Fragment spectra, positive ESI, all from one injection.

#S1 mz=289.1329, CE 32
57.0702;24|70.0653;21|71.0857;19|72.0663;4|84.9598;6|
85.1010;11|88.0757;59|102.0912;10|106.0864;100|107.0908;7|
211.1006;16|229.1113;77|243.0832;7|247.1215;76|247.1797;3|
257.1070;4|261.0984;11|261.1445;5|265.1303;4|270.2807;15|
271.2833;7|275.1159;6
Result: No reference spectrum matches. Formula: undetermined. Losses from the precursor: C2H2O to 247.1215, C2H4O2 to 229.1113. Low-mass fragments fit 106.0864 C4H12NO2+, 102.0912 C5H12NO+, 88.0757 C4H10NO+, 85.1010 C6H13+, 71.0857 C5H11+, 70.0653 C4H8N+, 57.0702 C4H9+. Often a marker: 70.0653 (proline immonium); isomers are possible. The spectrum may be mixed. It comes off at 14.0 min.

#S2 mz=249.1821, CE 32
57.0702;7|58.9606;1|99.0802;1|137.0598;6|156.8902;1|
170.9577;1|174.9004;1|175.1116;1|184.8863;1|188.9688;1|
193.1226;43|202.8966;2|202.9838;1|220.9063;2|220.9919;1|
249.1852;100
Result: Likely inorganic or metal-containing ion. This scan alone may not settle the call. It comes off at 14.0 min.

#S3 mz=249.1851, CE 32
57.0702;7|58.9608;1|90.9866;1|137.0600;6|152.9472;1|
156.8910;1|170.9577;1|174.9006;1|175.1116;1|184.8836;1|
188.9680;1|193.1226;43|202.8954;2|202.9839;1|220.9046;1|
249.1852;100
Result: Likely 3',5'-Bis(tert-butyl)-4'-hydroxyacetophenone, CC(=O)c1cc(C(C)(C)C)c(O)c(C(C)(C)C)c1 (C16H24O2, [M+H]+). It comes off at 14.0 min.
Ranked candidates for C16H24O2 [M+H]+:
  3',5'-Bis(tert-butyl)-4'-hydroxyacetophenone, CC(=O)c1cc(C(C)(C)C)c(O)c(C(C)(C)C)c1: 0.75
  1-(3,5-ditert-butyl-2-hydroxyphenyl)ethanone, CC(=O)c1cc(C(C)(C)C)cc(C(C)(C)C)c1O: 0.03
  7-tert-butyl-2,2,8-trimethyl-3,4-dihydrochromen-6-ol, Cc1c2c(cc(O)c1C(C)(C)C)CCC(C)(C)O2: 0.03
  not listed: 0.19
Peak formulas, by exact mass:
  57.0702 = C4H9+
  137.0600 = C8H9O2+
  193.1226 = C12H17O2+ loss of C4H8
  249.1852 = precursor

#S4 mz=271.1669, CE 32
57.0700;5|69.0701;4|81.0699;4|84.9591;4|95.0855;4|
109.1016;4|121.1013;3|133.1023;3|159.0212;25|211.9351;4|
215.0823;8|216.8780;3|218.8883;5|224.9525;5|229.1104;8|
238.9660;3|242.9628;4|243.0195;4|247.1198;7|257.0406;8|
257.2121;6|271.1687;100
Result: The ion is C16H24NaO2+. Another ion of the same compound would help confirm this. It comes off at 14.0 min.

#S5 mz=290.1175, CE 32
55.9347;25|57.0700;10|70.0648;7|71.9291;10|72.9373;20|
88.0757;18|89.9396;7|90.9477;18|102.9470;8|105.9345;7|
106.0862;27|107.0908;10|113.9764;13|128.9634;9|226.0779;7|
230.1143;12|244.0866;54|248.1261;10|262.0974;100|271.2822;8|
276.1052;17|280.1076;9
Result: Likely iron adduct ion: FeC12H26O4+. It comes off at 14.0 min.

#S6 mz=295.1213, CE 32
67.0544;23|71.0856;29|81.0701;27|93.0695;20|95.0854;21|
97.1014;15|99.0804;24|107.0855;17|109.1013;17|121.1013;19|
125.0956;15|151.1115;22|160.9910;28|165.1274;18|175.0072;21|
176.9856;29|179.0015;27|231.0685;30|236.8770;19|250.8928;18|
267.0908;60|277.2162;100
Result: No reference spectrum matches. Formula: undetermined. Losses from the precursor: C2H4 to 267.0908. Low-mass fragments fit 165.1274 C11H17O+, 151.1115 C10H15O+, 121.1013 C9H13+, 109.1013 C8H13+, 107.0855 C8H11+, 99.0804 C6H11O+, 97.1014 C7H13+, 95.0854 C7H11+, 93.0695 C7H9+, 81.0701 C6H9+, 71.0856 C5H11+, 67.0544 C5H7+. The spectrum may be mixed. It comes off at 14.0 min.

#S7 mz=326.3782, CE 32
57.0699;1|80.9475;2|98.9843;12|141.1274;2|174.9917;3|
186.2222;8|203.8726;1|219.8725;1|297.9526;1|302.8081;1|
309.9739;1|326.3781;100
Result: The ion is C22H48N+. It comes off at 14.0 min.

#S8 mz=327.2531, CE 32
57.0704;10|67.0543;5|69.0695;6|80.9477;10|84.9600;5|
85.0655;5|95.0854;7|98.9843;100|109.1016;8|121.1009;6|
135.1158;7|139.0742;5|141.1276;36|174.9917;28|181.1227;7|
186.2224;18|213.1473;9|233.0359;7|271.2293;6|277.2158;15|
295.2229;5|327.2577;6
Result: Ion formula probably C19H35O4+. The call may need more than this one scan. It comes off at 14.1 min.

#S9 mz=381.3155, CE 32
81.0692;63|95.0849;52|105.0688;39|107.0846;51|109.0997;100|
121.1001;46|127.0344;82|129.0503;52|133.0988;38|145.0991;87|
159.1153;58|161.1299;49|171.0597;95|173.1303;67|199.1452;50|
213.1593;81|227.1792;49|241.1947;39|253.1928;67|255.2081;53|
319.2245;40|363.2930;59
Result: The ion is C27H41O+. Another ion of the same compound would help confirm this. The spectrum may be mixed. It comes off at 14.1 min.

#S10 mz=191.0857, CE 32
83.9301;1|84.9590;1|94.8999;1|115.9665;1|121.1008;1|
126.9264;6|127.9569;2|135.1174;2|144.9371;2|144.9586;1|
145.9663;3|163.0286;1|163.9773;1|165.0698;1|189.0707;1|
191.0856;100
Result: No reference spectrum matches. Formula: undetermined. It comes off at 14.1 min.

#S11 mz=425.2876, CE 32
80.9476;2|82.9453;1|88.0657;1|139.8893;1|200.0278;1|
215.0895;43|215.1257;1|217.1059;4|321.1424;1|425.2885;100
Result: Ion formula probably C22H42NaO6+. It comes off at 14.1 min.
Peak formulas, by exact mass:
  215.0895 = C8H16NaO5+
  425.2885 = precursor

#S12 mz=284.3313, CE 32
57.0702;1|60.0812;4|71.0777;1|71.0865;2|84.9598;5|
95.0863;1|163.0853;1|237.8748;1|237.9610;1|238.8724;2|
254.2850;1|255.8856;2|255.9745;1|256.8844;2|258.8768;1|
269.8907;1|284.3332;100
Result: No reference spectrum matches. Formula: undetermined. Low-mass fragments fit 60.0812 C3H10N+, 57.0702 C4H9+. It comes off at 14.1 min.

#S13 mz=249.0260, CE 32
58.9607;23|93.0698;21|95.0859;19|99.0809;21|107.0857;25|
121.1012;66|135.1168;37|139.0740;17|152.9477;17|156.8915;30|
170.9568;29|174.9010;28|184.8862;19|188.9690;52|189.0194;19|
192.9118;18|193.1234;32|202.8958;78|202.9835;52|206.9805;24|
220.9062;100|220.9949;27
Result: Likely inorganic or metal-containing ion. The spectrum may be mixed. It comes off at 14.1 min.

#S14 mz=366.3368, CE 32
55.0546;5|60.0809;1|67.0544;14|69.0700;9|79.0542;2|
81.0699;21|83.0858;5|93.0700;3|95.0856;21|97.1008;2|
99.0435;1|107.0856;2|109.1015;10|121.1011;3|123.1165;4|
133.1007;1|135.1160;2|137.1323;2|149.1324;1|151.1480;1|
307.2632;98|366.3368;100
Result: Tentatively the lipid FA 18:2 ester of choline (C23H44NO2, [M]+). It comes off at 14.1 min.
Peak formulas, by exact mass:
  55.0546 = C4H7+
  67.0544 = C5H7+
  69.0700 = C5H9+
  81.0699 = C6H9+
  83.0858 = C6H11+
  95.0856 = C7H11+
  109.1015 = C8H13+
  307.2632 = C20H35O2+ loss of C3H9N
  366.3368 = precursor

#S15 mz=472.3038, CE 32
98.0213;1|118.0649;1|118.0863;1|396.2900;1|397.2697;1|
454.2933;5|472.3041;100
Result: Tentatively glycodeoxycholic acid, CC(CCC(=O)NCC(=O)O)C1CCC2C3CCC4CC(O)CCC4(C)C3CC(O)C12C (C26H43NO5, [M+Na]+). Likely class: Steroids and steroid derivatives. It comes off at 14.1 min.
Ranked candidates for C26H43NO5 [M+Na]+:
  glycodeoxycholic acid, CC(CCC(=O)NCC(=O)O)C1CCC2C3CCC4CC(O)CCC4(C)C3CC(O)C12C: 0.53
  Glycoursodeoxycholic acid, CC(CCC(=O)NCC(=O)O)C1CCC2C3C(O)CC4CC(O)CCC4(C)C3CCC12C: 0.07
  Glycohyodeoxycholic acid, CC(CCC(=O)NCC(=O)O)C1CCC2C3CC(O)C4CC(O)CCC4(C)C3CCC12C: 0.04
  not listed: 0.36
Peak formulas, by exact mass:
  98.0213 = C2H5NNaO2+
  118.0649 = C8H8N+
  118.0863 = C5H12NO2+
  396.2900 = C26H38NO2+ loss of H5NaO3
  454.2933 = C26H41NNaO4+ loss of H2O
  472.3041 = precursor

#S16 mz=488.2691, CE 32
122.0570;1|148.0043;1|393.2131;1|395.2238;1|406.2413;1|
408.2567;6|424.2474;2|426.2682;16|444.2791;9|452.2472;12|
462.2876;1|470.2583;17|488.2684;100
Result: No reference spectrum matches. Formula: undetermined. Losses from the precursor: H2O to 470.2583, 2 H2O to 452.2472, CO2 to 444.2791. It comes off at 14.1 min.

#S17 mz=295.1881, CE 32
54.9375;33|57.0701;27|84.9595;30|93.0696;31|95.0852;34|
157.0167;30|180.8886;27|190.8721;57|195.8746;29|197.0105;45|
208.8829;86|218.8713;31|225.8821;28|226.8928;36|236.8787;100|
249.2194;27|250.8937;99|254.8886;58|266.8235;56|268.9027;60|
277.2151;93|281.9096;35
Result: Likely inorganic or metal-containing ion. The spectrum may be mixed. It comes off at 14.1 min.

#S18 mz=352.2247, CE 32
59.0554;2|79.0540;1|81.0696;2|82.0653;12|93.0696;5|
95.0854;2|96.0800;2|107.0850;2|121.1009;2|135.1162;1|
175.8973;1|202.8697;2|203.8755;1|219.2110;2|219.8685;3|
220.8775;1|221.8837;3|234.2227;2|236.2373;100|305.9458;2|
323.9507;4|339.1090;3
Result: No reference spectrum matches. Formula: undetermined. Low-mass fragments fit 82.0653 C5H8N+. It comes off at 14.1 min.

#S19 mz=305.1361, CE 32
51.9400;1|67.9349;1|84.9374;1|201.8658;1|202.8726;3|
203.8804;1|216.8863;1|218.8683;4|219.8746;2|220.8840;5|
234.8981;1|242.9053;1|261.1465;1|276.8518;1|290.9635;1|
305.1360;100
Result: The ion is C15H22NaO5+. Another ion of the same compound would help confirm this. The spectrum may be mixed. It comes off at 14.1 min.

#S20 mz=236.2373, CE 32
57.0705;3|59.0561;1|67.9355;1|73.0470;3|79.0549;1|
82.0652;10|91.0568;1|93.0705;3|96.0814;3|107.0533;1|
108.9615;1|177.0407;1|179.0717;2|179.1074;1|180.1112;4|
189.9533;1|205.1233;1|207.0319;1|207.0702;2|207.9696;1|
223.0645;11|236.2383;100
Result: The ion is C16H30N+. May be an in-source fragment. The spectrum may be mixed. It comes off at 14.1 min.

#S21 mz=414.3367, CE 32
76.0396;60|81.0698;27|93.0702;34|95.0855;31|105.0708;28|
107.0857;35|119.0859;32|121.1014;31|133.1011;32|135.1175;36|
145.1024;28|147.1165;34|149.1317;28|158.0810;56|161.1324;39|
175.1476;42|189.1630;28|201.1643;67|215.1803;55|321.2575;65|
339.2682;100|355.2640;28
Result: Ion formula probably C27H44NO2+. Likely class: Steroids and steroid derivatives. The spectrum may be mixed. It comes off at 14.1 min.
Ranked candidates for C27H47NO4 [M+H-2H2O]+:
  CC(CCC(=O)NCCCO)C1CCC2C3CC(O)C4CC(O)CCC4(C)C3CCC12C: 0.30
  CC(CCC(=O)O)C1CCC2C3C(O)CC4CC(NCCCO)CCC4(C)C3CCC12C: 0.15
  CC(CCC(=O)NCCCO)C1CCC2C3CCC4CC(O)CCC4(C)C3CC(O)C12C: 0.05
  not listed: 0.50
Peak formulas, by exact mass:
  76.0396 = C2H6NO2+
  81.0698 = C6H9+
  93.0702 = C7H9+
  95.0855 = C7H11+
  105.0708 = C8H9+
  107.0857 = C8H11+
  119.0859 = C9H11+
  121.1014 = C9H13+
  133.1011 = C10H13+
  135.1175 = C10H15+
  147.1165 = C11H15+
  149.1317 = C11H17+
  161.1324 = C12H17+
  175.1476 = C13H19+
  189.1630 = C14H21+
  201.1643 = C15H21+
  215.1803 = C16H23+
  321.2575 = C24H33+ loss of C3H11NO2
  339.2682 = C24H35O+ loss of C3H9NO
  355.2640 = C24H35O2+ loss of C3H9N

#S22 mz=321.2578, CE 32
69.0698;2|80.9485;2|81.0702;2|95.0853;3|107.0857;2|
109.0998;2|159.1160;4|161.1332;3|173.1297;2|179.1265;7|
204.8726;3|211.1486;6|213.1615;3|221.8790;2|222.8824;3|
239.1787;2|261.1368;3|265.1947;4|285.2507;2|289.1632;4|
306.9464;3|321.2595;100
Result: The ion is C24H33+. May be an in-source fragment. The spectrum may be mixed. It comes off at 14.1 min.

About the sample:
Species: Homo sapiens
Instrument: Thermo Q Exactive HF-X Orbitrap
Run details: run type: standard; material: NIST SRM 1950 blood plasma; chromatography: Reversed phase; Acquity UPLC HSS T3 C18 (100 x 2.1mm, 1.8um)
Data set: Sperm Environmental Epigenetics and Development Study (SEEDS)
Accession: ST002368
